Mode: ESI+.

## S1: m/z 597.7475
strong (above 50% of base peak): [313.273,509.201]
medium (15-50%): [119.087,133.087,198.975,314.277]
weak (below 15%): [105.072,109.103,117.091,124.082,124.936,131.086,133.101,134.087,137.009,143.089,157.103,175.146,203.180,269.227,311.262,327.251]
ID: Small ions: 133.101 C10H13+, 133.087 C6H13O3+, 131.086 C10H11+, 117.091 C6H13O2+. Commonly read as 133.087 (polyethylene glycol unit), though other structures fit. No confident formula. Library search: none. The spectrum may be mixed. RT 14.4 min. Energy setting: 15.

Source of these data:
Mass spectrometer: Waters SYNAPT G2-S
